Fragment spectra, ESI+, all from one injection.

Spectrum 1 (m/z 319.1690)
[106.0663, 8] (C7H8N+); [124.0772, 10] (C7H10NO+ loss of C10H13NO3); [134.0611, 24] (C8H8NO+ loss of C9H15NO3); [135.0701, 9]; [148.0772, 100] (C9H10NO+ loss of C8H13NO3); [149.0821, 14]; [166.0881, 74] (C9H12NO2+ loss of C8H11NO2); [167.0914, 8]; [176.0729, 21]; [194.0834, 58] (C10H12NO3+ loss of C7H11NO)
Interpretation: Likely formula C17H22N2O4 ([M+H]+, ion C17H23N2O4+). RT 3.8 min.

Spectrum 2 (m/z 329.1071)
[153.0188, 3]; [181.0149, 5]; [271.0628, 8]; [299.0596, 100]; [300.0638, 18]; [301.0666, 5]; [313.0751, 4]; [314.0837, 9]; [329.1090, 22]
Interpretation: Formula candidates: C10H18N4NaO7+ (score 0.11, explains 70%). RT 4.3 min.

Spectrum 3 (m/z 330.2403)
[72.0811, 25] (C4H10N+); [84.0811, 14] (C5H10N+); [86.0968, 100] (C5H12N+); [110.0717, 11] (C5H8N3+); [120.0793, 13]; [129.1031, 36] (C6H13N2O+); [136.0778, 12]; [185.1659, 49] (C10H21N2O+ loss of C6H11NO3); [217.1563, 11] (C10H21N2O3+ loss of C6H11NO); [231.1709, 15] (C11H23N2O3+ loss of C5H9NO)
Interpretation: Likely formula C16H31N3O4 ([M+H]+, ion C16H32N3O4+). RT 2.7 min.
Chance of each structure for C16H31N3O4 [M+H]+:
- 11% Leu-Val-Val, CC(C)CC(N)C(=O)NC(C(=O)NC(C(=O)O)C(C)C)C(C)C
- 5% Ile-Val-Val, CCC(C)C(N)C(=O)NC(C(=O)NC(C(=O)O)C(C)C)C(C)C
- 5% Val-Ile-Val, CCC(C)C(NC(=O)C(N)C(C)C)C(=O)NC(C(=O)O)C(C)C
- 3% Val-Leu-Val, CC(C)CC(NC(=O)C(N)C(C)C)C(=O)NC(C(=O)O)C(C)C
- 76% not listed

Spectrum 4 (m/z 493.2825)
[86.0977, 33] (C5H12N+); [120.0814, 19] (C8H10N+); [129.1027, 39] (C6H13N2O+); [159.1135, 100] (C7H15N2O2+); [187.1097, 47] (C8H15N2O3+); [188.0730, 75] (C11H10NO2+); [205.0987, 55] (C11H13N2O2+); [263.1390, 26] (C14H19N2O3+); [306.1471, 47] (C15H20N3O4+ loss of C13H17N); [493.2815, 23] (C28H37N4O4+ (precursor))
Interpretation: Tentatively O=C1C2c3cc(ccc3OC2c2ccc(O)cc2)C2CC(O)=NCCCN1CCCCNCCCN2 or a related isomer (C28H36N4O4, [M+H]+). A better scan would help confirm this. RT 3.0 min.
Chance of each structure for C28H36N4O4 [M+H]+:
- 28% O=C1C2c3cc(ccc3OC2c2ccc(O)cc2)C2CC(O)=NCCCN1CCCCNCCCN2
- 10% O=C1CC2NCCCNCCCCN(CCCN1)C(=O)C=Cc1ccc(O)c(c1)Oc1ccc2cc1
- 9% O=C1CC2NCCCNCCCCN(CCCN1)C(=O)C1c3c(cccc32)OC1c1ccc(O)cc1
- 5% O=C1CC2NCCCCNCCCN(CCCN1)C(=O)C1c3cc2ccc3OC1c1ccc(O)cc1
- 48% not listed

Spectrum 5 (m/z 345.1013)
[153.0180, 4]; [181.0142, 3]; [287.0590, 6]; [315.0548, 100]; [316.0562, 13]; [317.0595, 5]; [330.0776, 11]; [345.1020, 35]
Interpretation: Formula candidates: C15H21O7S+ (score 0.23, explains 73%). RT 4.0 min.

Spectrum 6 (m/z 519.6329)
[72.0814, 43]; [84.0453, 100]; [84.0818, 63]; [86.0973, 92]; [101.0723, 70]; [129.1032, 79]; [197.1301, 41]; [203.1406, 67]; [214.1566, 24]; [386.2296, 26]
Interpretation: Low-mass fragments fit 101.0723 C4H9N2O+, 86.0973 C5H12N+, 84.0818 C5H10N+, 84.0453 C4H6NO+, 72.0814 C4H10N+. Possible markers: 86.0973 (leucine or isoleucine immonium), 84.0818 (lysine or pipecolate immonium), 84.0453 (glutamate or glutamine fragment). RT 3.2 min.

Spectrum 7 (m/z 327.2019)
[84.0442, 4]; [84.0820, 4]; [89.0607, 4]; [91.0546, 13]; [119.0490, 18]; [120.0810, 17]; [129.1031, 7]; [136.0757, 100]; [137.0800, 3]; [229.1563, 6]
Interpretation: Low-mass fragments fit 120.0810 C8H10N+, 91.0546 C7H7+. Possible markers: 120.0810 (phenylalanine immonium). Formula candidates: C15H27N4O4+ (score 0.15, explains 92%). RT 2.6 min.

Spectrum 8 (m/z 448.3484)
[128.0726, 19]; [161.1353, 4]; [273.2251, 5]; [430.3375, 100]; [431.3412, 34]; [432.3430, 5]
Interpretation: Precursor loses H2O to 430.3375. Low-mass fragments fit 128.0726 C6H10NO2+. Formula candidates: C24H50NO4S+ (score 0.10, explains 84%). RT 4.2 min.

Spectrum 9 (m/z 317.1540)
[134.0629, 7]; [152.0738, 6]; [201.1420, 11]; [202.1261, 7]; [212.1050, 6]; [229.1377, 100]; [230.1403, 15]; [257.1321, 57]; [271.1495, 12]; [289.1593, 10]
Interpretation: Precursor loses CH2O2 to 271.1495, C2H4O2 to 257.1321. Formula candidates: C14H25N2O4S+ (score 0.44, explains 96%). RT 4.5 min.

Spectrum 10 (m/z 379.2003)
[84.0808, 20] (C5H10N+); [86.0979, 24] (C5H12N+); [110.0723, 19] (C5H8N3+); [120.0808, 100] (C8H10N+); [127.0859, 38] (C6H11N2O+); [129.1041, 34] (C6H13N2O+); [141.1031, 59] (C7H13N2O+); [166.0879, 20] (C9H12NO2+); [169.0978, 36] (C8H13N2O2+); [186.1245, 73] (C8H16N3O2+ loss of C10H11NO3)
Interpretation: Tentative composition C18H27N4O5+. A better scan would help confirm this. RT 2.7 min.
Chance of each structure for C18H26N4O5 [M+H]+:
- 41% Asn-Val-Phe, CC(C)C(NC(=O)C(N)CC(N)=O)C(=O)NC(Cc1ccccc1)C(=O)O
- 59% not listed

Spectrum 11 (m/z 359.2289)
[84.0825, 17] (C5H10N+); [86.0968, 61] (C5H12N+); [110.0709, 22] (C5H8N3+); [129.1039, 36] (C6H13N2O+); [132.1047, 14]; [141.1035, 48] (C7H13N2O+); [155.1183, 58] (C8H15N2O+); [156.0790, 15]; [183.1131, 32] (C9H15N2O2+ loss of C7H16N2O3); [200.1404, 100] (C9H18N3O2+ loss of C7H13NO3)
Interpretation: Likely formula C16H30N4O5 ([M+H]+, ion C16H31N4O5+). Class: Polypeptides. RT 2.8 min.
Chance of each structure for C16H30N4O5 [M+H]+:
- 30% Asn-Leu-Leu, CC(C)CC(NC(=O)C(CC(C)C)NC(=O)C(N)CC(N)=O)C(=O)O
- 70% not listed

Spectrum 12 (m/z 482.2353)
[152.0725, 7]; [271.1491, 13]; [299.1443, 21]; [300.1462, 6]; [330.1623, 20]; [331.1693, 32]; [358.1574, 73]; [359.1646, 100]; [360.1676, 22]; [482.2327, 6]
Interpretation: Formula candidates: C19H36N3O11+ (score 0.09, explains 97%). RT 4.4 min.

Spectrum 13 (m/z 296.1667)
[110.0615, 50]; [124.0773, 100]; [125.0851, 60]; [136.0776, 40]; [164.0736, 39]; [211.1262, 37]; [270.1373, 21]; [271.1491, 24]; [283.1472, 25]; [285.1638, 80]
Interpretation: Low-mass fragments fit 124.0773 C7H10NO+, 110.0615 C6H8NO+. RT 4.1 min.

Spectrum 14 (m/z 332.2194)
[84.0464, 4]; [84.0813, 5] (C5H10N+); [86.0969, 58] (C5H12N+); [87.0562, 6] (C3H7N2O+); [110.0707, 5] (C5H8N3+); [120.0808, 7] (C8H10N+); [128.1085, 14] (C7H14NO+); [129.1034, 12] (C6H13N2O+); [173.1291, 100] (C8H17N2O2+ loss of C7H13NO3); [174.1324, 5]
Interpretation: Tentatively Ser-Ile-Leu, CCC(C)C(NC(=O)C(N)CO)C(=O)NC(CC(C)C)C(=O)O or a related isomer (C15H29N3O5, [M+H]+). Class: Carboxylic acids and derivatives. RT 2.9 min.
Chance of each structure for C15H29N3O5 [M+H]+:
- 16% Ser-Ile-Ile, CCC(C)C(NC(=O)C(NC(=O)C(N)CO)C(C)CC)C(=O)O
- 10% Ser-Ile-Leu, CCC(C)C(NC(=O)C(N)CO)C(=O)NC(CC(C)C)C(=O)O
- 4% Ser-Leu-Leu, CC(C)CC(NC(=O)C(CC(C)C)NC(=O)C(N)CO)C(=O)O
- 4% Ser-Leu-Ile, CCC(C)C(NC(=O)C(CC(C)C)NC(=O)C(N)CO)C(=O)O
- 66% not listed

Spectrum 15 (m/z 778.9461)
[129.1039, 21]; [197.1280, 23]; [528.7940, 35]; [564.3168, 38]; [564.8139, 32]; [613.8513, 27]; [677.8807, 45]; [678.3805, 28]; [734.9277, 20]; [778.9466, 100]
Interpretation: Low-mass fragments fit 129.1039 C6H13N2O+. RT 3.2 min.

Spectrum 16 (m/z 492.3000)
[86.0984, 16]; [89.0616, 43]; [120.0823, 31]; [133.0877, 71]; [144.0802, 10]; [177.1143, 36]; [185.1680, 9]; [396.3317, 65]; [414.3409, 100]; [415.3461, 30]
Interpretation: Low-mass fragments fit 120.0823 C8H10N+. Possible markers: 120.0823 (phenylalanine immonium). RT 3.9 min.

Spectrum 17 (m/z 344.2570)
[72.0816, 27] (C4H10N+); [84.0813, 13] (C5H10N+); [86.0976, 100] (C5H12N+); [120.0822, 16] (C8H10N+); [129.1037, 16] (C6H13N2O+); [175.0398, 9] (C10H7O3+ loss of C7H27N3O); [185.1663, 27] (C10H21N2O+ loss of C7H13NO3); [199.1817, 11] (C11H23N2O+ loss of C6H11NO3); [226.1193, 8]; [245.1882, 7] (C12H25N2O3+ loss of C5H9NO)
Interpretation: Tentative composition C17H34N3O4+. RT 3.2 min.
Chance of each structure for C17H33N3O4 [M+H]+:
- 6% Leu-Val-Ile, CCC(C)C(NC(=O)C(NC(=O)C(N)CC(C)C)C(C)C)C(=O)O
- 4% CCCC(N)C(=O)NC(C(=O)NC(C(=O)O)C(C)CC)C(C)CC (in silico)
- 90% not listed

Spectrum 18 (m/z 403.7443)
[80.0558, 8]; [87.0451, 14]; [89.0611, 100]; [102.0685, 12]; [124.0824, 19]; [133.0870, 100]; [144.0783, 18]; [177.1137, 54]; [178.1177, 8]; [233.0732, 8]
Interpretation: Low-mass fragments fit 89.0611 C4H9O2+, 87.0451 C4H7O2+. Possible markers: 89.0611 (polyethylene glycol unit). RT 3.7 min.

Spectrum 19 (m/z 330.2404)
[72.0814, 34] (C4H10N+); [84.0806, 17] (C5H10N+); [86.0970, 100] (C5H12N+); [110.0717, 17] (C5H8N3+); [120.0815, 20] (C8H10N+); [129.1034, 28] (C6H13N2O+); [185.1655, 74] (C10H21N2O+ loss of C6H11NO3); [186.1667, 11]; [213.1631, 11]; [217.1558, 16] (C10H21N2O3+ loss of C6H11NO)
Interpretation: Likely formula C16H31N3O4 ([M+H]+, ion C16H32N3O4+). RT 2.8 min.
Chance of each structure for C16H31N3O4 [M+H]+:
- 11% Leu-Val-Val, CC(C)CC(N)C(=O)NC(C(=O)NC(C(=O)O)C(C)C)C(C)C
- 5% Ile-Val-Val, CCC(C)C(N)C(=O)NC(C(=O)NC(C(=O)O)C(C)C)C(C)C
- 5% Val-Ile-Val, CCC(C)C(NC(=O)C(N)C(C)C)C(=O)NC(C(=O)O)C(C)C
- 3% Val-Leu-Val, CC(C)CC(NC(=O)C(N)C(C)C)C(=O)NC(C(=O)O)C(C)C
- 76% not listed

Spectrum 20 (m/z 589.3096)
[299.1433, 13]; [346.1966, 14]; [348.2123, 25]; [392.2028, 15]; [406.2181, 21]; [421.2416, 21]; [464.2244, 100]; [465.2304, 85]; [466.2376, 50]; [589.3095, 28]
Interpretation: Formula candidates: C26H45N4O11+ (score 0.10, explains 100%). RT 4.6 min.

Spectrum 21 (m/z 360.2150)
[86.0976, 27] (C5H12N+); [110.0729, 8]; [120.0829, 8]; [138.0914, 5] (C8H12NO+); [141.1026, 23] (C7H13N2O+); [156.1028, 22] (C8H14NO2+); [183.1140, 14] (C9H15N2O2+ loss of C7H15NO4); [184.0986, 6] (C9H14NO3+ loss of C7H16N2O3); [201.1243, 100] (C9H17N2O3+ loss of C7H13NO3); [202.1274, 9]
Interpretation: Tentatively Asp-Leu-Ile, CCC(C)C(NC(=O)C(CC(C)C)NC(=O)C(N)CC(=O)O)C(=O)O or a related isomer (C16H29N3O6, [M+H]+). Class: Polypeptides. A better scan would help confirm this. RT 3.1 min.
Chance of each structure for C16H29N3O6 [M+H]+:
- 10% Asp-Ile-Ile, CCC(C)C(NC(=O)C(NC(=O)C(N)CC(=O)O)C(C)CC)C(=O)O
- 7% Asp-Leu-Ile, CCC(C)C(NC(=O)C(CC(C)C)NC(=O)C(N)CC(=O)O)C(=O)O
- 7% Asp-Leu-Leu, CC(C)CC(NC(=O)C(CC(C)C)NC(=O)C(N)CC(=O)O)C(=O)O
- 7% Asp-Ile-Leu, CCC(C)C(NC(=O)C(N)CC(=O)O)C(=O)NC(CC(C)C)C(=O)O
- 69% not listed

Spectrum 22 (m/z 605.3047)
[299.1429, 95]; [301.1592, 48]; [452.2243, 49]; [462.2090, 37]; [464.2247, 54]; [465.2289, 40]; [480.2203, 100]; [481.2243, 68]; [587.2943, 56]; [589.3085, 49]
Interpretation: Precursor loses H2O to 587.2943. Formula candidates: C29H46N2NaO10+ (score 0.20, explains 93%); C26H45N4O12+ (score 0.09, explains 93%). RT 4.6 min.

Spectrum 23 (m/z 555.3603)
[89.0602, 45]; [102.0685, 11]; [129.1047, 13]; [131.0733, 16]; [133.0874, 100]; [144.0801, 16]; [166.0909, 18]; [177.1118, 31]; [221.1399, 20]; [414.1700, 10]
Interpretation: Low-mass fragments fit 89.0602 C4H9O2+. Possible markers: 89.0602 (polyethylene glycol unit). RT 4.0 min.

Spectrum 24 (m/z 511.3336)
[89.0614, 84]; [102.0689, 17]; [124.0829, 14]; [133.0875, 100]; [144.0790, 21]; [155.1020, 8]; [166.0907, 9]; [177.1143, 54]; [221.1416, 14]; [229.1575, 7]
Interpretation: Low-mass fragments fit 89.0614 C4H9O2+. Possible markers: 89.0614 (polyethylene glycol unit). RT 3.9 min.

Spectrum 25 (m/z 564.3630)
[84.0833, 17]; [86.0965, 26]; [89.0602, 55] (C4H9O2+); [103.0395, 35] (C4H7O3+); [120.0817, 40]; [129.1049, 47]; [133.0866, 100] (C6H13O3+); [136.0765, 23]; [177.1124, 48] (C8H17O4+); [215.1400, 17]
Interpretation: Tentative composition C24H54NO13+. RT 3.3 min.

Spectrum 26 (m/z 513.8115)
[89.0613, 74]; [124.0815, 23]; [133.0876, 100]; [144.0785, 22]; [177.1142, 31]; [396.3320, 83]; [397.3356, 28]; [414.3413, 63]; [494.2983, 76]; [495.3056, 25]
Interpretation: Low-mass fragments fit 89.0613 C4H9O2+. Possible markers: 89.0613 (polyethylene glycol unit). RT 3.9 min.

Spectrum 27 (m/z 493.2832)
[119.0495, 10] (C8H7O+); [120.0811, 9] (C8H10N+); [129.1026, 15] (C6H13N2O+); [155.1183, 29] (C8H15N2O+); [229.2028, 21] (C11H25N4O+); [251.0713, 19] (C16H11O3+); [265.0875, 62] (C17H13O3+); [266.0907, 16]; [464.2574, 14] (C27H34N3O4+ loss of CH3N); [493.2835, 100] (C28H37N4O4+ (precursor))
Interpretation: Tentatively O=C1CC2NCCCNCCCCN(CCCN1)C(=O)C1c3c(cccc32)OC1c1ccc(O)cc1 or a related isomer (C28H36N4O4, [M+H]+). RT 3.0 min.
Chance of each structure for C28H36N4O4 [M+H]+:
- 27% O=C1C2c3cc(ccc3OC2c2ccc(O)cc2)C2CC(O)=NCCCN1CCCCNCCCN2
- 15% O=C1CC2NCCCNCCCCN(CCCN1)C(=O)C=Cc1ccc(O)c(c1)Oc1ccc2cc1
- 14% O=C1CC2NCCCNCCCCN(CCCN1)C(=O)C1c3c(cccc32)OC1c1ccc(O)cc1
- 44% not listed

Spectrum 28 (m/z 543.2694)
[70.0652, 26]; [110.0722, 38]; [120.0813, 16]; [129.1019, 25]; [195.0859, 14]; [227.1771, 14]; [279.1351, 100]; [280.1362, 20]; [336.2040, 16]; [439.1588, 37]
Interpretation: Low-mass fragments fit 120.0813 C8H10N+, 70.0652 C4H8N+. Possible markers: 120.0813 (phenylalanine immonium), 70.0652 (proline immonium). RT 2.9 min.

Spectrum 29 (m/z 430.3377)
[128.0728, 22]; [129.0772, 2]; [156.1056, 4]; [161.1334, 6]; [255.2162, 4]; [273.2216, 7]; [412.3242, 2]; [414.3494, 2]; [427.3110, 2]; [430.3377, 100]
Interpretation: Low-mass fragments fit 161.1334 C12H17+. RT 4.2 min.

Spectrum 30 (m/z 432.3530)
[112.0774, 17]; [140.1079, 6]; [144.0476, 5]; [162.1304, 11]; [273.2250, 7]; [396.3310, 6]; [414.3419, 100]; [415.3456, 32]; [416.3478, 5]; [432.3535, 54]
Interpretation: Precursor loses H2O to 414.3419. Low-mass fragments fit 112.0774 C6H10NO+. RT 4.5 min.

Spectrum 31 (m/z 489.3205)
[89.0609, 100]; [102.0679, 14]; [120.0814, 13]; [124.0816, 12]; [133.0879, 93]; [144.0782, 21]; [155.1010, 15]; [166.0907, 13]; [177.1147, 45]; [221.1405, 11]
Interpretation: Low-mass fragments fit 120.0814 C8H10N+, 89.0609 C4H9O2+. Possible markers: 89.0609 (polyethylene glycol unit). RT 3.9 min.

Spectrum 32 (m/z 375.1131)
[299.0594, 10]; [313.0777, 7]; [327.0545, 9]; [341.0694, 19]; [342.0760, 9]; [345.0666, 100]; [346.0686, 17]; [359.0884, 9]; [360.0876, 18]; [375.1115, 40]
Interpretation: Formula candidates: C17H19N4O4S+ (score 0.17, explains 70%); C25H15N2O2+ (score 0.12, explains 71%). RT 4.3 min.

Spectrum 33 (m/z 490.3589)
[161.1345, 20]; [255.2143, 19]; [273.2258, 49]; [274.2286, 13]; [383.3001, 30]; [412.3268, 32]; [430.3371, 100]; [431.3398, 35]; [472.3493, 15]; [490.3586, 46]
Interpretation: Precursor loses H2O to 472.3493, C2H4O2 to 430.3371. RT 4.6 min.

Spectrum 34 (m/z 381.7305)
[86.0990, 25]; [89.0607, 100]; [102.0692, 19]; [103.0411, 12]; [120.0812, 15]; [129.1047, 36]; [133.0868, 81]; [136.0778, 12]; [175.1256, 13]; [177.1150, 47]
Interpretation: Low-mass fragments fit 120.0812 C8H10N+, 89.0607 C4H9O2+. Possible markers: 89.0607 (polyethylene glycol unit). RT 3.6 min.

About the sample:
Organism or sample type: Homo sapiens
Acquired on: maXis
Preparation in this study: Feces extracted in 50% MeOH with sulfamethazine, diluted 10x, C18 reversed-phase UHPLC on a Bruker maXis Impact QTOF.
Extract: 50% methanol
Clinical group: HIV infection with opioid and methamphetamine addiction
Treatment: with buffer
Method: C18 RP-UHPLC, Bruker maXis Impact
Material: feces
Title: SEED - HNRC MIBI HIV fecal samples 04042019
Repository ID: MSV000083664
